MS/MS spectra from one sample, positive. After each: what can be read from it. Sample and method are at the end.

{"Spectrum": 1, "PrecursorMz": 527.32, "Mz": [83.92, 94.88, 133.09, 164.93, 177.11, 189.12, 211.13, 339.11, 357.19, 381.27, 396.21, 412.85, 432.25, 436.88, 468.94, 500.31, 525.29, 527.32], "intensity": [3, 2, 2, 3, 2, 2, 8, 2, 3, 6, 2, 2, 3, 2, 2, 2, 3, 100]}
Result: Tentatively Rha-C10-C10, CCCCCCCC(CC(=O)O)OC(=O)CC(CCCCCCC)OC1OC(C)C(O)C(O)C1O or a related isomer (C26H48O9, [M+Na]+). Retention time: 387 s.

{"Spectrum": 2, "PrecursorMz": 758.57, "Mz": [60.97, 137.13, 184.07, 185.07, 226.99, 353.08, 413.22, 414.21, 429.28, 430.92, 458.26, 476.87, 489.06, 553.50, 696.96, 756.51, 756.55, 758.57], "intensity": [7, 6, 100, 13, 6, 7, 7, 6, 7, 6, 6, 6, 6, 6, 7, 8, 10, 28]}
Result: Ion formula probably C42H81NO8P+. Likely class: Glycerophospholipids. (p = 0.86). Retention time: 518 s.

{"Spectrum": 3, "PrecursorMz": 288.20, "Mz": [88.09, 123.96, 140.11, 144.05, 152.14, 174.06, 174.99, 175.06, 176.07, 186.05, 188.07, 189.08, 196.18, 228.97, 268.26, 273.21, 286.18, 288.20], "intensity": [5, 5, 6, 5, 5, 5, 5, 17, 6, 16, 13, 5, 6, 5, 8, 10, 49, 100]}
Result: Composition C18H26NO2+; not identified further. Retention time: 591 s.

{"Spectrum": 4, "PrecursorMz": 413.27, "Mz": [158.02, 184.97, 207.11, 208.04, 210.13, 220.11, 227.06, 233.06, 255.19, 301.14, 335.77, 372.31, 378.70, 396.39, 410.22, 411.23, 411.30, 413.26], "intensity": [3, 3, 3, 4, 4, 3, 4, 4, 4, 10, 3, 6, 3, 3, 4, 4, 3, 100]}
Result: Ion formula probably C24H38NaO4+. Retention time: 618 s.

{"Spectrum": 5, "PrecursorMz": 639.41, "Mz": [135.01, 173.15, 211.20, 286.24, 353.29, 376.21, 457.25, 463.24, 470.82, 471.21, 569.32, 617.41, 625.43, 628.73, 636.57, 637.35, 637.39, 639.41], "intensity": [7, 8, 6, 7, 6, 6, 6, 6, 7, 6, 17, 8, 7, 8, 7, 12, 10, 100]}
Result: Ion formula probably C33H60NaO10+. This scan alone may not settle the call. Retention time: 679 s.

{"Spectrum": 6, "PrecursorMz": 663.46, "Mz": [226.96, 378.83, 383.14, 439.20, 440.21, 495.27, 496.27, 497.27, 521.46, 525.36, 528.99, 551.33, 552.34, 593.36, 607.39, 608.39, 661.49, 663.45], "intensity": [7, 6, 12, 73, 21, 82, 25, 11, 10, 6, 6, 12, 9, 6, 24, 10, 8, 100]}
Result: Likely Tris(2,4-di-tert-butylphenyl)phosphate, CC(C)(C)c1ccc(OP(=O)(Oc2ccc(C(C)(C)C)cc2C(C)(C)C)Oc2ccc(C(C)(C)C)cc2C(C)(C)C)c(C(C)(C)C)c1 (C42H63O4P, [M+H]+). Likely class: Organic phosphoric acids and derivatives. (p = 0.77). Retention time: 724 s.
Ranked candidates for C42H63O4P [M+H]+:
  Tris(2,4-di-tert-butylphenyl)phosphate, CC(C)(C)c1ccc(OP(=O)(Oc2ccc(C(C)(C)C)cc2C(C)(C)C)Oc2ccc(C(C)(C)C)cc2C(C)(C)C)c(C(C)(C)C)c1, p=0.77
  other, p=0.23

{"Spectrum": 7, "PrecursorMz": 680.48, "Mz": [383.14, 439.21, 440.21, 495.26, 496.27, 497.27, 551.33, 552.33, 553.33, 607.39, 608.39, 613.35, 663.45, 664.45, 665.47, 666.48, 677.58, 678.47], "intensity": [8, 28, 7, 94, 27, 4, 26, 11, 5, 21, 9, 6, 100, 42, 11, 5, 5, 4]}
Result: Tentatively Tris(2,4-di-tert-butylphenyl)phosphate, CC(C)(C)c1ccc(OP(=O)(Oc2ccc(C(C)(C)C)cc2C(C)(C)C)Oc2ccc(C(C)(C)C)cc2C(C)(C)C)c(C(C)(C)C)c1 (C42H63O4P, [M+NH4]+). Likely class: Organic phosphoric acids and derivatives. (p = 0.60). Retention time: 725 s.
Ranked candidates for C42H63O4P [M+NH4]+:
  Tris(2,4-di-tert-butylphenyl)phosphate, CC(C)(C)c1ccc(OP(=O)(Oc2ccc(C(C)(C)C)cc2C(C)(C)C)Oc2ccc(C(C)(C)C)cc2C(C)(C)C)c(C(C)(C)C)c1, p=0.60
  other, p=0.40

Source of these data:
Source: Pseudomonas
MS platform: maXis
Preparation in this study: Bacterial cultures extracted with ethyl acetate or methanol; LC-MS on a maXis qTOF.
Run details: extract: methanol
Data set: Pseudomonas Isolates HumanLung CF
